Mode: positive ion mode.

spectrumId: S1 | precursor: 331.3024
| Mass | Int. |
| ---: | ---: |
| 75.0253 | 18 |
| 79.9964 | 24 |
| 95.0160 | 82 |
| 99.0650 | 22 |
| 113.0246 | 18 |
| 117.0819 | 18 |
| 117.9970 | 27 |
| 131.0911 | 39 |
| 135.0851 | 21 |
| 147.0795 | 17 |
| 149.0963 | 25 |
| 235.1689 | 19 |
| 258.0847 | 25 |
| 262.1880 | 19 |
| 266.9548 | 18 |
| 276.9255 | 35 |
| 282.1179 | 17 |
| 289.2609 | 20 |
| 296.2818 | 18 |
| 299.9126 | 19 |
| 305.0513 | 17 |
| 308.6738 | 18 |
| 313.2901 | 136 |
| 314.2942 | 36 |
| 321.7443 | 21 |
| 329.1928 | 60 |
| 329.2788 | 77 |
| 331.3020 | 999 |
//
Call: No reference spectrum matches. No confident formula. Mass differences fit H2O to 313.2901. Small ions: 113.0246 C5H5O3+, 99.0650 C3H7N4+. Retention 352 s.

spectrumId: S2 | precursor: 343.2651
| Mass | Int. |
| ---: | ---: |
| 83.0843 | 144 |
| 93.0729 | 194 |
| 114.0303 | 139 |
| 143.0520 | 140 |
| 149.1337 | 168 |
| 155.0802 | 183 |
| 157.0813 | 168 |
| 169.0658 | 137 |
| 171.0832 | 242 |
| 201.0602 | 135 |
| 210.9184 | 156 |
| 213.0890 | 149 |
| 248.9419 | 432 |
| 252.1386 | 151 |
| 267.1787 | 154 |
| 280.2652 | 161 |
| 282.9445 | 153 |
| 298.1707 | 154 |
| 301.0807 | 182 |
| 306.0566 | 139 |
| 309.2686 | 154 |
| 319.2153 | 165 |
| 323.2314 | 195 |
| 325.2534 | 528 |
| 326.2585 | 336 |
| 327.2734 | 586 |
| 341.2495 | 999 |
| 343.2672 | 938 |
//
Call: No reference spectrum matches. No confident formula. Mass differences fit H2O to 325.2534. Small ions: 149.1337 C11H17+, 83.0843 C6H11+. Retention 353 s.

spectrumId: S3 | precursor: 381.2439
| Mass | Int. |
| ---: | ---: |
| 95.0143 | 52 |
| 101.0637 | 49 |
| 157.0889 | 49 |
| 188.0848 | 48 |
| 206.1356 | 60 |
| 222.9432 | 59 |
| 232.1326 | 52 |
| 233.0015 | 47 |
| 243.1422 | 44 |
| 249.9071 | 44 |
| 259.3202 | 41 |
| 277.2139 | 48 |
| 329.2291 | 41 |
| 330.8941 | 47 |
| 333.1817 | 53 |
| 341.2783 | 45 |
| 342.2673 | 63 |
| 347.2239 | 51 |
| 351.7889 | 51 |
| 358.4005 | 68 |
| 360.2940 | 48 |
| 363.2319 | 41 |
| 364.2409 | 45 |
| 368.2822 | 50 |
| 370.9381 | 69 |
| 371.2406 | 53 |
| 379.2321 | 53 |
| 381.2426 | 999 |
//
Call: Ion formula probably C23H34NaO3+. Another ion of the same compound would help confirm this. Retention 355 s.

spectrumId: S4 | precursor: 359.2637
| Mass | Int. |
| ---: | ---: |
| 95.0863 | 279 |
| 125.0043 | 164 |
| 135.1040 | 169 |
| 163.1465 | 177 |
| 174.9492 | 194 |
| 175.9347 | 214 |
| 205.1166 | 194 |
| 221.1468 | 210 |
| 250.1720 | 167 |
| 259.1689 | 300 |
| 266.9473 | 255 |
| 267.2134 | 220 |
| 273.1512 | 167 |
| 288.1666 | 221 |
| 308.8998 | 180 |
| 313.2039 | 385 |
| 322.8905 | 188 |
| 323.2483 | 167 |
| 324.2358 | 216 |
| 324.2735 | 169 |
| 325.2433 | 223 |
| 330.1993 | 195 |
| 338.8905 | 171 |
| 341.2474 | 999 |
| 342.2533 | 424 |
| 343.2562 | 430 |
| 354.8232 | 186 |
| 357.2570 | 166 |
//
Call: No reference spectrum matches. No confident formula. Small ions: 95.0863 C7H11+. Retention 356 s.

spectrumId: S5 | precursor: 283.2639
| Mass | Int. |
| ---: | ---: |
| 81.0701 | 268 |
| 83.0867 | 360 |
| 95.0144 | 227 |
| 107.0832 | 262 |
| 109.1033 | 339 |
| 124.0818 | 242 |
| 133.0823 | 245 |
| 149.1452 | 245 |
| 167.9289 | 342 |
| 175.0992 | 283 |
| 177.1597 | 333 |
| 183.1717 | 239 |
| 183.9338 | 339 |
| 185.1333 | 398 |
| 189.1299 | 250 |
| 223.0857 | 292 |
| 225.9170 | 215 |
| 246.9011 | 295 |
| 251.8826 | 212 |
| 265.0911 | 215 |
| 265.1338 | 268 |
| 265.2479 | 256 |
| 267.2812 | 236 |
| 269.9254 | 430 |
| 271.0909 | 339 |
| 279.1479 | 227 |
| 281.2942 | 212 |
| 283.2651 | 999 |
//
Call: Ion formula probably C18H35O2+. This scan alone may not settle the call. Much of the strong signal is not assigned to this ion. Retention 358 s.

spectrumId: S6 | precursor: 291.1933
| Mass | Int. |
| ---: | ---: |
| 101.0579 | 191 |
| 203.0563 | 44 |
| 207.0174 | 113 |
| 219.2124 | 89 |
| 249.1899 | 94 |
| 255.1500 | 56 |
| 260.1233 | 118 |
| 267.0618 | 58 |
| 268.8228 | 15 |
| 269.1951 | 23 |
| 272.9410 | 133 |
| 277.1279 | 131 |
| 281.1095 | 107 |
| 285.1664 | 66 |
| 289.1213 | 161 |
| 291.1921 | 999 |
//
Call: Ion formula probably C16H28NaO3+. Another ion of the same compound would help confirm this. Retention 360 s.

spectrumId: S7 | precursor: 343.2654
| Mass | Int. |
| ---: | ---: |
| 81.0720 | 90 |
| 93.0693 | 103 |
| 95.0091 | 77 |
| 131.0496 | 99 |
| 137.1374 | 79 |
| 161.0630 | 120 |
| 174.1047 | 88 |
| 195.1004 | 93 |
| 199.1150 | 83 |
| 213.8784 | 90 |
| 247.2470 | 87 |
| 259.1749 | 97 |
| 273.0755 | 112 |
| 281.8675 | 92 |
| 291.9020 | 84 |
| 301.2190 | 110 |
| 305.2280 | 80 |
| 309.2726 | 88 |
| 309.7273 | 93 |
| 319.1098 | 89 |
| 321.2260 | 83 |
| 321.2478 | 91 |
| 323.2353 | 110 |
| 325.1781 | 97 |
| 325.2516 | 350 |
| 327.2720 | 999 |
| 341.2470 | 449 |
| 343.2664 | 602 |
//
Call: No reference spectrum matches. Ranked ion formulas (unconfirmed): C23H35O2+, score 0.88. Under C23H35O2+: peaks explained: 325.2516 C23H33O+, 301.2190 C20H29O2+, 131.0496 C9H7O+, 93.0693 C7H9+. Mass differences fit C3H6 to 301.2190. Retention 366 s.

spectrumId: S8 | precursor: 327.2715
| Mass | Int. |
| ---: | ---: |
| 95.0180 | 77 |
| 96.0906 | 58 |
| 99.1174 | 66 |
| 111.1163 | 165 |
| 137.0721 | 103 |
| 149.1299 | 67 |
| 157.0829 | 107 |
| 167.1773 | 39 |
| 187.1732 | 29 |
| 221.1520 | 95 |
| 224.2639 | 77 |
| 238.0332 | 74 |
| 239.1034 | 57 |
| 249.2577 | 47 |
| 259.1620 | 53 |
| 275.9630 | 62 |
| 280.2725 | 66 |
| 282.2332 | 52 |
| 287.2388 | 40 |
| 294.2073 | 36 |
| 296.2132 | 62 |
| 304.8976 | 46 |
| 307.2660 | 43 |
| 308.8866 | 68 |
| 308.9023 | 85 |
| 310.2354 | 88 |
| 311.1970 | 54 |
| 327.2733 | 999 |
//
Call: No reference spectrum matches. No confident formula. Mass differences fit HF to 307.2660. Small ions: 111.1163 C8H15+, 99.1174 C7H15+. Retention 368 s.

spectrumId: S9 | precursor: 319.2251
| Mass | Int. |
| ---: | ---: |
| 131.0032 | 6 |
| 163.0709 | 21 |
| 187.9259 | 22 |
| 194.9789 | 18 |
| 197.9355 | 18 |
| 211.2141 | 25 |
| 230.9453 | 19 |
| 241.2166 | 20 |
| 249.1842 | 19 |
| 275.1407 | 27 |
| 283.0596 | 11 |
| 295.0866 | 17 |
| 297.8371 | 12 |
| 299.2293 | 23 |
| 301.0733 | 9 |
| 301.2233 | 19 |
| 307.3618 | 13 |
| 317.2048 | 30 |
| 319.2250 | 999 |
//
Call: Ion formula probably C18H32NaO3+. Another ion of the same compound would help confirm this. Retention 372 s.

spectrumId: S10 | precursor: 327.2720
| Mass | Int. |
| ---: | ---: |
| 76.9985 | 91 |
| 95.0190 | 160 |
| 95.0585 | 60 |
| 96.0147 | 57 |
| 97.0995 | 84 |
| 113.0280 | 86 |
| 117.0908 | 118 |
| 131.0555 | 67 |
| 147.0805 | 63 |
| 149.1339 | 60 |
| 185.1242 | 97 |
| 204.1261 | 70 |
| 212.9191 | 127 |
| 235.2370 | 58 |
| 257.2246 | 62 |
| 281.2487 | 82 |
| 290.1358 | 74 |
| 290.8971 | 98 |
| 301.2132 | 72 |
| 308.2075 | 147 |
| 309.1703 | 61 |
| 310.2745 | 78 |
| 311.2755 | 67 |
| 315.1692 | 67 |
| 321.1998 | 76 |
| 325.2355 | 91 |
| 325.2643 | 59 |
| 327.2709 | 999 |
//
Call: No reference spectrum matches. No confident formula. Small ions: 149.1339 C11H17+, 97.0995 C7H13+. Retention 372 s.

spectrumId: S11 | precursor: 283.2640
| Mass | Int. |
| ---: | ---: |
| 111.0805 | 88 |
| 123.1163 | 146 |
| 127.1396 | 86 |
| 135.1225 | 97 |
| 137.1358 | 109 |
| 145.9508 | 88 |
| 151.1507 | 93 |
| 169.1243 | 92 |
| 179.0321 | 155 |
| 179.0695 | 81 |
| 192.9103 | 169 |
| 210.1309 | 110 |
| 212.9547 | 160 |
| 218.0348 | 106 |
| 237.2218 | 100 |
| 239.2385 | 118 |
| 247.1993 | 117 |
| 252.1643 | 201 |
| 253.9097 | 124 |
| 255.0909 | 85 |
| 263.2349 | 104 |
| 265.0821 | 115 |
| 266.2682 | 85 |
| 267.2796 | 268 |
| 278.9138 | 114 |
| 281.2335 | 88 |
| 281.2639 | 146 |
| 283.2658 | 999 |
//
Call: Ion formula probably C18H35O2+. Retention 373 s.

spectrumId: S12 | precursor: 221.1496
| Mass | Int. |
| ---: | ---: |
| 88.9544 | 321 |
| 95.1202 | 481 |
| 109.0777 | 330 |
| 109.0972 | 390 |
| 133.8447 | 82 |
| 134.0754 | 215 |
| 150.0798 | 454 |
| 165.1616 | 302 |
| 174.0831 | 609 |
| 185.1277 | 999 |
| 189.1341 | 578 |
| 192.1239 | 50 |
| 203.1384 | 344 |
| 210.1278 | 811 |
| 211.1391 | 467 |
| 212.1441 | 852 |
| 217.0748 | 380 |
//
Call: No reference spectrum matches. No confident formula. Mass differences fit H2O to 203.1384, 2 H2O to 185.1277. Retention 375 s.

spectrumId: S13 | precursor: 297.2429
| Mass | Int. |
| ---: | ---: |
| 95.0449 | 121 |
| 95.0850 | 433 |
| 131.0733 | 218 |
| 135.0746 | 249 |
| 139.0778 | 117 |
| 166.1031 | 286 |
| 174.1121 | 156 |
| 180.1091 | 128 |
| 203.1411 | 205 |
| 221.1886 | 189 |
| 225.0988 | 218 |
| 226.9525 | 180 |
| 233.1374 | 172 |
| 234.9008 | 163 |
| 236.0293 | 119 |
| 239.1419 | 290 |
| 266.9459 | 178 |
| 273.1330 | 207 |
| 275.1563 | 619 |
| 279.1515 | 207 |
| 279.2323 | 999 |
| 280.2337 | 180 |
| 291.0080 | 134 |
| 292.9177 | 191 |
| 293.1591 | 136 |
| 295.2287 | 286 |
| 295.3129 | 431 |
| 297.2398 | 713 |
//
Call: Tentatively the lipid FA 18:2;O (C18H32O3, [M+H]+). Much of the strong signal is not assigned to this ion. Retention 383 s.

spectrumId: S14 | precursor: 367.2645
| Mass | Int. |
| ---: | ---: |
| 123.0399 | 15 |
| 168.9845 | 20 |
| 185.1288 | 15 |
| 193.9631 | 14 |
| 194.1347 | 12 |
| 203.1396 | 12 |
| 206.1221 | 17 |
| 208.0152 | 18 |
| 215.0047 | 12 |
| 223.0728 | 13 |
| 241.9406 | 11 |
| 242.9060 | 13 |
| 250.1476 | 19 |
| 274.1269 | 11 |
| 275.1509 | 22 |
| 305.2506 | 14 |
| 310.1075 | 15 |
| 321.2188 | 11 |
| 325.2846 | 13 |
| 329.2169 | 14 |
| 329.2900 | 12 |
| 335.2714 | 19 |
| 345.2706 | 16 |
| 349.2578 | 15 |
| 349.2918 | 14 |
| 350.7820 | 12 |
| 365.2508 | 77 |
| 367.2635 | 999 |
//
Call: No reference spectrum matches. Ranked ion formulas (unconfirmed): C25H35O2+, score 0.16. Retention 384 s.

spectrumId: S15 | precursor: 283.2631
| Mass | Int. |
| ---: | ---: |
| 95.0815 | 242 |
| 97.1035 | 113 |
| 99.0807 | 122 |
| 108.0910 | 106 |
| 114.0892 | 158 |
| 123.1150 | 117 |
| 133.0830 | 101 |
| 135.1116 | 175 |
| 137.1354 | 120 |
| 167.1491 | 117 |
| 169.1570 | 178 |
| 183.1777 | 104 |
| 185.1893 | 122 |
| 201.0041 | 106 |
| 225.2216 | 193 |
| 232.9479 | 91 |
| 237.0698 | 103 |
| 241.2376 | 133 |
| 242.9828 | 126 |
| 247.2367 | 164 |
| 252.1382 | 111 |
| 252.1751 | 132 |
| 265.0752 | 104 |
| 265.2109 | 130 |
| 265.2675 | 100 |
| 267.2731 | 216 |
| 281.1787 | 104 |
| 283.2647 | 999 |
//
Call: Ion formula probably C18H35O2+. Much of the strong signal is not assigned to this ion. Retention 385 s.

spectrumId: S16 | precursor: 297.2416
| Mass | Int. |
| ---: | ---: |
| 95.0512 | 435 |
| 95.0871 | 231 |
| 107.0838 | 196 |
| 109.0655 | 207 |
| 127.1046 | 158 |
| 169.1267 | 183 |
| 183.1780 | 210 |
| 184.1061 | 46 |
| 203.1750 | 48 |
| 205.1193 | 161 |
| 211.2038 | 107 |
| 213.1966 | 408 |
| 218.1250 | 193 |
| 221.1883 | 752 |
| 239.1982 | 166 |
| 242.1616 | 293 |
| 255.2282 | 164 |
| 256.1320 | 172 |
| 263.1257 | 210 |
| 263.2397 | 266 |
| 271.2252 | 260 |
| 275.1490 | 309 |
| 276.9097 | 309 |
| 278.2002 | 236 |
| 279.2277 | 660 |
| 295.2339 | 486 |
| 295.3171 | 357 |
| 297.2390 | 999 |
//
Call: Ion formula probably C18H33O3+. Much of the strong signal is not assigned to this ion. Retention 386 s.

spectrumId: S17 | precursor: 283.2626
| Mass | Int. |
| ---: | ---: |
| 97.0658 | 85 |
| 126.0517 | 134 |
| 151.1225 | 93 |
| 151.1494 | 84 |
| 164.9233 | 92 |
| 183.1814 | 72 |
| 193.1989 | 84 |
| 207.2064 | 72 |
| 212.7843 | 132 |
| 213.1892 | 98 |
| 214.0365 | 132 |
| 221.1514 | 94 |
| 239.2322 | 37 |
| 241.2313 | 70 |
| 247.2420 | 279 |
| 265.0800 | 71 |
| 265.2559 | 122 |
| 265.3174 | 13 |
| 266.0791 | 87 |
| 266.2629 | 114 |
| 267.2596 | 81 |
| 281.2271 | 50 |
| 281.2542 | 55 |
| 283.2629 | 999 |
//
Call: Composition C18H35O2+; not identified further. Retention 388 s.

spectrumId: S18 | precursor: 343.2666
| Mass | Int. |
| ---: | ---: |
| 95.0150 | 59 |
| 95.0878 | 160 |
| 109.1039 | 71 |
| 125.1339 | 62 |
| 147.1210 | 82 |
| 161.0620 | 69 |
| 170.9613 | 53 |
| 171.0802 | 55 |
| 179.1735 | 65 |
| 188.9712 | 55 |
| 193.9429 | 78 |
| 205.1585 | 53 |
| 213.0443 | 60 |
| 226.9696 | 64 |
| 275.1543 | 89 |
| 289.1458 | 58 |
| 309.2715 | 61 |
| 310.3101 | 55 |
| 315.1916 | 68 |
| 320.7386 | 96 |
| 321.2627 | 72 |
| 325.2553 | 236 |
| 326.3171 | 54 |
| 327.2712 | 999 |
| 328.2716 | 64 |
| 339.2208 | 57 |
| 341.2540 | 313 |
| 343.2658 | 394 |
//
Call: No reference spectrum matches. Ranked ion formulas (unconfirmed): C20H39O2S+, score 0.16. Mass differences fit H2O to 325.2553. Small ions: 125.1339 C9H17+. Retention 388 s.

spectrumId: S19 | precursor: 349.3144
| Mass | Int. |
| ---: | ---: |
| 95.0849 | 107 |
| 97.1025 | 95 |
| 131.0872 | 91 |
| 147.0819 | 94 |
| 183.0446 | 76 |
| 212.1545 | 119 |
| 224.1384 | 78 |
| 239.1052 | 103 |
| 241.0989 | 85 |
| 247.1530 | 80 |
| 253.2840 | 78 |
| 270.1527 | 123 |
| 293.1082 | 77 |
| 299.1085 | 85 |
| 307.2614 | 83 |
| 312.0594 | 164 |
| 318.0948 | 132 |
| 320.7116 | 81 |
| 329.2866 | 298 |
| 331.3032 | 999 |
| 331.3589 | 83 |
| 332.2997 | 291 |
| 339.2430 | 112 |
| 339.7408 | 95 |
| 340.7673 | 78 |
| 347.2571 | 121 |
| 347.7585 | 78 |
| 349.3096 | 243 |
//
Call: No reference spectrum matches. Ranked ion formulas (unconfirmed): C23H41O2+, score 0.64. Under C23H41O2+: fragment formulas: 331.3032 C23H39O+, 307.2614 C20H35O2+, 147.0819 C10H11O+, 131.0872 C10H11+, 97.1025 C7H13+, 95.0849 C7H11+. Mass differences fit H2O to 331.3032. Retention 391 s.

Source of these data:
Instrument: maXis
This injection: run type: blank; method: C18 reverse phase, ESI positive, maXis
Data set: Shiseido skin samples
Tags: skin, beauty products
